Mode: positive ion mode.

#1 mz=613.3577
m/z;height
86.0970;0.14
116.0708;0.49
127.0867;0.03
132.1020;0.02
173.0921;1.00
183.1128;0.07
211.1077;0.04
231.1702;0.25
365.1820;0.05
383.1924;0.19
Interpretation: Ion formula probably C28H49N6O9+. (p = 0.71). Retention 2.7 min.
Annotated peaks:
m/z 383.1924 C17H27N4O6+
m/z 231.1702 C11H23N2O3+
m/z 211.1077 C10H15N2O3+
m/z 183.1128 C9H15N2O2+
m/z 173.0921 C7H13N2O3+
m/z 116.0708 C5H10NO2+
m/z 86.0970 C5H12N+

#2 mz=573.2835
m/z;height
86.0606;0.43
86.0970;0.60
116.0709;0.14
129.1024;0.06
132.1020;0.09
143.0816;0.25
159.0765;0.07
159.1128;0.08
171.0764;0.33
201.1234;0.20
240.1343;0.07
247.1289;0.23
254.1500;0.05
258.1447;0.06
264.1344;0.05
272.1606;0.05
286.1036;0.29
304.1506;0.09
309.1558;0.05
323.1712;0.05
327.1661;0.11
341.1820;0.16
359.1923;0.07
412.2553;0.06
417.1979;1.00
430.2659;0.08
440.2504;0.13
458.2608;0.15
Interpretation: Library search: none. No confident formula. Low-mass fragments fit 171.0764 C7H11N2O3+, 159.0765 C6H11N2O3+, 143.0816 C6H11N2O2+, 132.1020 C6H14NO2+, 129.1024 C6H13N2O+, 116.0709 C5H10NO2+, 86.0970 C5H12N+, 86.0606 C4H8NO+. Commonly read as 86.0970 (leucine or isoleucine immonium), though other structures fit. Retention 2.7 min.

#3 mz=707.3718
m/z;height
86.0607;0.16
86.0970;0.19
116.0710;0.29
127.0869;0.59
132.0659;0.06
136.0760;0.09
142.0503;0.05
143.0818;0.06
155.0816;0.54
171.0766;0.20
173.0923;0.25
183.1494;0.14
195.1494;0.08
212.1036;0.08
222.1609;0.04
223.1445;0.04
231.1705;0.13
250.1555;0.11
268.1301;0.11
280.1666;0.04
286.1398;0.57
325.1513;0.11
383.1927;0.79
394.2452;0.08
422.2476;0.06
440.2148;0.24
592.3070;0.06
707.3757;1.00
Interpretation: Ion formula probably C32H51N8O10+. (p = 0.63). Retention 2.7 min.
Annotated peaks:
m/z 707.3757 precursor
m/z 592.3070 C27H42N7O8+
m/z 440.2148 C19H30N5O7+
m/z 286.1398 C12H20N3O5+
m/z 280.1666 C14H22N3O3+
m/z 250.1555 C13H20N3O2+
m/z 231.1705 C11H23N2O3+
m/z 223.1445 C12H19N2O2+
m/z 222.1609 C12H20N3O+
m/z 212.1036 C9H14N3O3+
m/z 195.1494 C11H19N2O+
m/z 183.1494 C10H19N2O+
m/z 173.0923 C7H13N2O3+
m/z 171.0766 C7H11N2O3+
m/z 155.0816 C7H11N2O2+
m/z 143.0818 C6H11N2O2+
m/z 142.0503 C6H8NO3+
m/z 136.0760 C8H10NO+
m/z 132.0659 C5H10NO3+
m/z 127.0869 C6H11N2O+
m/z 116.0710 C5H10NO2+
m/z 86.0970 C5H12N+
m/z 86.0607 C4H8NO+

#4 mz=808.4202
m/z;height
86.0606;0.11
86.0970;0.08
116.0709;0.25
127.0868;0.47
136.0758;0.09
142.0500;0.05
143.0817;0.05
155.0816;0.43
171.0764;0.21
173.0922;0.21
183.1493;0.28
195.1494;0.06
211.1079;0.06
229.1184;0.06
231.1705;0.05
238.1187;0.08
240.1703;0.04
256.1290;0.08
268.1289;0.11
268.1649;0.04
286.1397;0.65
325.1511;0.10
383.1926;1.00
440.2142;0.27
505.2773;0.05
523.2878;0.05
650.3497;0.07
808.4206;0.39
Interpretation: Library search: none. No confident formula. Low-mass fragments fit 173.0922 C7H13N2O3+, 171.0764 C7H11N2O3+, 155.0816 C7H11N2O2+, 143.0817 C6H11N2O2+, 136.0758 C8H10NO+, 127.0868 C6H11N2O+, 116.0709 C5H10NO2+, 86.0970 C5H12N+, 86.0606 C4H8NO+. Retention 2.7 min.

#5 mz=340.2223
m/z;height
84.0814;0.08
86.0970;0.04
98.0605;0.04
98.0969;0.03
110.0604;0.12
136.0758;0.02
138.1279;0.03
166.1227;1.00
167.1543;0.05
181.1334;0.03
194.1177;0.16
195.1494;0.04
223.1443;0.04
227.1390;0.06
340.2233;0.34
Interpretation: C17H30N3O4+; most likely C17H29N3O4 as [M+H]+. No structure assigned. (p = 0.89). Retention 2.7 min.
Annotated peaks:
m/z 340.2233 precursor
m/z 227.1390 C11H19N2O3+
m/z 194.1177 C11H16NO2+
m/z 167.1543 C10H19N2+
m/z 166.1227 C10H16NO+
m/z 110.0604 C6H8NO+
m/z 84.0814 C5H10N+

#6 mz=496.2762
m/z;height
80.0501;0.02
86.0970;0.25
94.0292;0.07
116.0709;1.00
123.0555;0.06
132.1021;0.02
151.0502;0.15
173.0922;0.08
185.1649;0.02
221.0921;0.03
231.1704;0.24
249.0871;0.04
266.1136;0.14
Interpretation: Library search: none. No confident formula. Low-mass fragments fit 173.0922 C7H13N2O3+, 123.0555 C6H7N2O+, 116.0709 C5H10NO2+, 94.0292 C5H4NO+, 86.0970 C5H12N+. Commonly read as 86.0970 (leucine or isoleucine immonium), though other structures fit. Retention 2.7 min.

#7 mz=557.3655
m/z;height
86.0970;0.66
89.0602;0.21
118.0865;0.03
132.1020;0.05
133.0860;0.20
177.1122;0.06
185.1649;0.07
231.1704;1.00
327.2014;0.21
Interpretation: Ion formula probably C26H49N6O7+. (p = 0.51). Retention 2.8 min.
Annotated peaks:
m/z 327.2014 C15H27N4O4+
m/z 231.1704 C11H23N2O3+
m/z 185.1649 C10H21N2O+
m/z 132.1020 C6H14NO2+
m/z 86.0970 C5H12N+

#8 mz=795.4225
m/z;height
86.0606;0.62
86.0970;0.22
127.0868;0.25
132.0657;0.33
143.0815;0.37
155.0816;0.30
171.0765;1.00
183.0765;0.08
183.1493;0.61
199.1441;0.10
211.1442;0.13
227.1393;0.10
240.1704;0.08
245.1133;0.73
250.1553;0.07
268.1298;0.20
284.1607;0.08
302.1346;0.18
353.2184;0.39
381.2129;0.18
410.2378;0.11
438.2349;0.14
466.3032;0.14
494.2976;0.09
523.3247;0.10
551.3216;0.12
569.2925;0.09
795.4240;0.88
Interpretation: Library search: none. No confident formula. Low-mass fragments fit 171.0765 C7H11N2O3+, 155.0816 C7H11N2O2+, 143.0815 C6H11N2O2+, 132.0657 C5H10NO3+, 127.0868 C6H11N2O+, 86.0970 C5H12N+, 86.0606 C4H8NO+. Commonly read as 86.0970 (leucine or isoleucine immonium), though other structures fit. Retention 2.8 min.

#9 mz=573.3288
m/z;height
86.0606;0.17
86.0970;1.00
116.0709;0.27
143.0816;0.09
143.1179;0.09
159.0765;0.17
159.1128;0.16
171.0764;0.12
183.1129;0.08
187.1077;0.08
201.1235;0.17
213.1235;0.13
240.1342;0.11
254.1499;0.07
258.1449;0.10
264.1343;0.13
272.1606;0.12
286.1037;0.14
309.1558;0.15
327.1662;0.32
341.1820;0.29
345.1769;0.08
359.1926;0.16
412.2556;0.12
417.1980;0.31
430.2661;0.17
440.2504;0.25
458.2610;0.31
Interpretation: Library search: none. No confident formula. Low-mass fragments fit 171.0764 C7H11N2O3+, 159.0765 C6H11N2O3+, 143.0816 C6H11N2O2+, 116.0709 C5H10NO2+, 86.0970 C5H12N+, 86.0606 C4H8NO+. Commonly read as 86.0970 (leucine or isoleucine immonium), though other structures fit. Retention 2.8 min.

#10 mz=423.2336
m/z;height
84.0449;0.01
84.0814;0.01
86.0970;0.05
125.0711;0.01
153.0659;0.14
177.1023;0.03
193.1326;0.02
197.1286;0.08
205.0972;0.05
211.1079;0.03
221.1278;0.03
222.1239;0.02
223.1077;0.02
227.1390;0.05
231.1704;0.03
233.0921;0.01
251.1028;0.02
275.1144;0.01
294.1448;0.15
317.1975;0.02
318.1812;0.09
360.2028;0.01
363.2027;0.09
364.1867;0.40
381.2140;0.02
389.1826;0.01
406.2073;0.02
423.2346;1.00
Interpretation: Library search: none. Formula candidates: C19H31N6O5+ (100% of fragment height). Low-mass fragments fit 153.0659 C7H9N2O2+, 86.0970 C5H12N+. Retention 2.8 min.

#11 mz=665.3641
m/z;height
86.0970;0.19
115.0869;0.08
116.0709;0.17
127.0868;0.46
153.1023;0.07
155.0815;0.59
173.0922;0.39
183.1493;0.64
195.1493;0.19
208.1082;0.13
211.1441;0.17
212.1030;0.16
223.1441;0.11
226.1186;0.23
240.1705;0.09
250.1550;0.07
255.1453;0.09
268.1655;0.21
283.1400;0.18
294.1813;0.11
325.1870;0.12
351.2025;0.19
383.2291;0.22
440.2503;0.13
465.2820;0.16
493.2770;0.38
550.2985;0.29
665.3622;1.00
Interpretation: C30H49N8O9+; most likely C30H48N8O9 as [M+H]+. No structure assigned. (p = 0.77). Retention 2.8 min.
Annotated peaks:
m/z 665.3622 precursor
m/z 550.2985 C25H40N7O7+
m/z 493.2770 C23H37N6O6+
m/z 440.2503 C20H34N5O6+
m/z 294.1813 C15H24N3O3+
m/z 268.1655 C13H22N3O3+
m/z 250.1550 C13H20N3O2+
m/z 240.1705 C12H22N3O2+
m/z 226.1186 C10H16N3O3+
m/z 223.1441 C12H19N2O2+
m/z 212.1030 C9H14N3O3+
m/z 211.1441 C11H19N2O2+
m/z 208.1082 C10H14N3O2+
m/z 195.1493 C11H19N2O+
m/z 183.1493 C10H19N2O+
m/z 173.0922 C7H13N2O3+
m/z 155.0815 C7H11N2O2+
m/z 153.1023 C8H13N2O+
m/z 127.0868 C6H11N2O+
m/z 116.0709 C5H10NO2+
m/z 115.0869 C5H11N2O+
m/z 86.0970 C5H12N+

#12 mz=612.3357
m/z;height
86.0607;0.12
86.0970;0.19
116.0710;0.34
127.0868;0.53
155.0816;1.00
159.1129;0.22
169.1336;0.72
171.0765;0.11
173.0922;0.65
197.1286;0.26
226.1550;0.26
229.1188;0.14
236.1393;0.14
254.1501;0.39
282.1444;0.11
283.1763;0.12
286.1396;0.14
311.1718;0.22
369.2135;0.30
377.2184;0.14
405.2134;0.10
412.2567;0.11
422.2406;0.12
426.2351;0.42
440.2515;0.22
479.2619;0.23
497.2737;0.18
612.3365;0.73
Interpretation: Ion formula probably C27H46N7O9+. Another ion of the same compound would help confirm this. (p = 0.75). Retention 2.8 min.
Annotated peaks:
m/z 612.3365 precursor
m/z 440.2515 C20H34N5O6+
m/z 426.2351 C19H32N5O6+
m/z 412.2567 C19H34N5O5+
m/z 286.1396 C12H20N3O5+
m/z 282.1444 C13H20N3O4+
m/z 254.1501 C12H20N3O3+
m/z 236.1393 C12H18N3O2+
m/z 226.1550 C11H20N3O2+
m/z 197.1286 C10H17N2O2+
m/z 173.0922 C7H13N2O3+
m/z 171.0765 C7H11N2O3+
m/z 169.1336 C9H17N2O+
m/z 159.1129 C7H15N2O2+
m/z 155.0816 C7H11N2O2+
m/z 127.0868 C6H11N2O+
m/z 116.0710 C5H10NO2+
m/z 86.0970 C5H12N+
m/z 86.0607 C4H8NO+

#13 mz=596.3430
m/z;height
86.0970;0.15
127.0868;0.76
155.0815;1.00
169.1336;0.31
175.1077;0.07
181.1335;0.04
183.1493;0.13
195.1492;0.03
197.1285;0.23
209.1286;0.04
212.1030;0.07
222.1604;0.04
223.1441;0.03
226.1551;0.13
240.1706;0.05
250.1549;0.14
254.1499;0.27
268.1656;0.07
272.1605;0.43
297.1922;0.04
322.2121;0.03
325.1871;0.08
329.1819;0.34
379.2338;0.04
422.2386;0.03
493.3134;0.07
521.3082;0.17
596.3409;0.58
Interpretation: C27H46N7O8+; most likely C27H45N7O8 as [M+H]+. No structure assigned. (p = 0.77). Retention 2.8 min.
Annotated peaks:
m/z 596.3409 precursor
m/z 521.3082 C25H41N6O6+ loss of C2H5NO2
m/z 493.3134 C24H41N6O5+
m/z 329.1819 C14H25N4O5+
m/z 272.1605 C12H22N3O4+
m/z 268.1656 C13H22N3O3+
m/z 254.1499 C12H20N3O3+
m/z 250.1549 C13H20N3O2+
m/z 240.1706 C12H22N3O2+
m/z 226.1551 C11H20N3O2+
m/z 212.1030 C9H14N3O3+
m/z 209.1286 C11H17N2O2+
m/z 197.1285 C10H17N2O2+
m/z 183.1493 C10H19N2O+
m/z 175.1077 C7H15N2O3+
m/z 169.1336 C9H17N2O+
m/z 155.0815 C7H11N2O2+
m/z 127.0868 C6H11N2O+
m/z 86.0970 C5H12N+

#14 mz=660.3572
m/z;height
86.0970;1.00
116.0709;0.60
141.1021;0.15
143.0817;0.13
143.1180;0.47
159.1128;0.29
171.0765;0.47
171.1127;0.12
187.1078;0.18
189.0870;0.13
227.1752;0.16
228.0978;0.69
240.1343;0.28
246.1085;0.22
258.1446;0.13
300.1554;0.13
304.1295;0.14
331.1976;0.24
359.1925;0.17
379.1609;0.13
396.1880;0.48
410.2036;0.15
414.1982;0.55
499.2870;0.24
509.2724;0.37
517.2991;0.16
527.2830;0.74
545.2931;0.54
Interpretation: C28H50N7O11+; most likely C28H49N7O11 as [M+H]+. No structure assigned. (p = 0.84). Retention 2.8 min.
Annotated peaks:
m/z 545.2931 C23H41N6O9+
m/z 331.1976 C14H27N4O5+
m/z 300.1554 C13H22N3O5+
m/z 258.1446 C11H20N3O4+
m/z 246.1085 C9H16N3O5+
m/z 240.1343 C11H18N3O3+
m/z 228.0978 C9H14N3O4+
m/z 227.1752 C12H23N2O2+
m/z 189.0870 C7H13N2O4+
m/z 187.1078 C8H15N2O3+
m/z 171.1127 C8H15N2O2+
m/z 171.0765 C7H11N2O3+
m/z 159.1128 C7H15N2O2+
m/z 143.1180 C7H15N2O+
m/z 143.0817 C6H11N2O2+
m/z 141.1021 C7H13N2O+
m/z 116.0709 C5H10NO2+
m/z 86.0970 C5H12N+

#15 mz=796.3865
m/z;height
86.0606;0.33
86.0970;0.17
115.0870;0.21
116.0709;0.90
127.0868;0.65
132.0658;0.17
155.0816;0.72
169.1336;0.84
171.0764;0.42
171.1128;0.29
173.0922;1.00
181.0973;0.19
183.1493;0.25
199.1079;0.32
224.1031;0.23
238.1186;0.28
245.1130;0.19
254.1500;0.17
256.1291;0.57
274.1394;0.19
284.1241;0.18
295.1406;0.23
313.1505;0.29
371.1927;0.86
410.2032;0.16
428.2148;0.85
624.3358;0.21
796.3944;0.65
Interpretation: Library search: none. No confident formula. Low-mass fragments fit 173.0922 C7H13N2O3+, 171.0764 C7H11N2O3+, 155.0816 C7H11N2O2+, 132.0658 C5H10NO3+, 127.0868 C6H11N2O+, 116.0709 C5H10NO2+, 115.0870 C5H11N2O+, 86.0970 C5H12N+, 86.0606 C4H8NO+. Commonly read as 86.0970 (leucine or isoleucine immonium), though other structures fit. Retention 2.8 min.

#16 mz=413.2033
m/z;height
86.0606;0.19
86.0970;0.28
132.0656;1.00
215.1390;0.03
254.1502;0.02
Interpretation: C18H29N4O7+; most likely C18H28N4O7 as [M+H]+. No structure assigned. (p = 0.76). Retention 2.8 min.
Annotated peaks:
m/z 132.0656 C5H10NO3+
m/z 86.0970 C5H12N+
m/z 86.0606 C4H8NO+

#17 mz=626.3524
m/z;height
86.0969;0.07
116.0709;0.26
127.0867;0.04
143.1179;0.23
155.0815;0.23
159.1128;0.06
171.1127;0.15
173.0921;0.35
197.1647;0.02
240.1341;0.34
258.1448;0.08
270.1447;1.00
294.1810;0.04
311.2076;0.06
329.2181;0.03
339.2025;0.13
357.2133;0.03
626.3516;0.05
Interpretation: C28H48N7O9+; most likely C28H47N7O9 as [M+H]+. No structure assigned. (p = 0.76). Retention 2.9 min.
Annotated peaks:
m/z 626.3516 precursor
m/z 270.1447 C12H20N3O4+
m/z 258.1448 C11H20N3O4+
m/z 240.1341 C11H18N3O3+
m/z 173.0921 C7H13N2O3+
m/z 171.1127 C8H15N2O2+
m/z 159.1128 C7H15N2O2+
m/z 155.0815 C7H11N2O2+
m/z 143.1179 C7H15N2O+
m/z 127.0867 C6H11N2O+
m/z 116.0709 C5H10NO2+
m/z 86.0969 C5H12N+

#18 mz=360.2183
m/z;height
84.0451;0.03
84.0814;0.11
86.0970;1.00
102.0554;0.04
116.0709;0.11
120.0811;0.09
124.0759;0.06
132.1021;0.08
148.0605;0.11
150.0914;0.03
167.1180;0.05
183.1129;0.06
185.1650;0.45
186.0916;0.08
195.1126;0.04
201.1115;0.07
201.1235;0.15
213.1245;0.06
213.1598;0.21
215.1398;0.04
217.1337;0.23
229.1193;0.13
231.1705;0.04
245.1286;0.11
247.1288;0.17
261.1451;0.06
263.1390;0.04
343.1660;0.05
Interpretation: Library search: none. No confident formula. Low-mass fragments fit 132.1021 C6H14NO2+, 124.0759 C7H10NO+, 120.0811 C8H10N+, 116.0709 C5H10NO2+, 86.0970 C5H12N+, 84.0814 C5H10N+. Commonly read as 86.0970 (leucine or isoleucine immonium), though other structures fit. Retention 2.9 min.

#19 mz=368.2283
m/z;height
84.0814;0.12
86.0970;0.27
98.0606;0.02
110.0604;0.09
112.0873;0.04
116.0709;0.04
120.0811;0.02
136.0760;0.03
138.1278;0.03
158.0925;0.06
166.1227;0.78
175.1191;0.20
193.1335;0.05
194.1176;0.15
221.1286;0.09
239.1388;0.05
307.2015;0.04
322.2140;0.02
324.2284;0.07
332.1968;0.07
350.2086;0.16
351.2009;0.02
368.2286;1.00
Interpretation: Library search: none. Formula candidates: C16H34NO8+ (54% of fragment height); C17H30N5O4+ (86% of fragment height). Low-mass fragments fit 158.0925 C6H12N3O2+, 110.0604 C6H8NO+, 86.0970 C5H12N+, 84.0814 C5H10N+. Commonly read as 86.0970 (leucine or isoleucine immonium), 84.0814 (lysine or pipecolate immonium), though other structures fit. Retention 2.9 min.

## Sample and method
Source: Alteromonas
Acquired on: Q Exactive
Extract: PPL SPE, not acidified
Genotype: wild type
Method: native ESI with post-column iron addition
Medium: iron-supplemented medium
Dataset: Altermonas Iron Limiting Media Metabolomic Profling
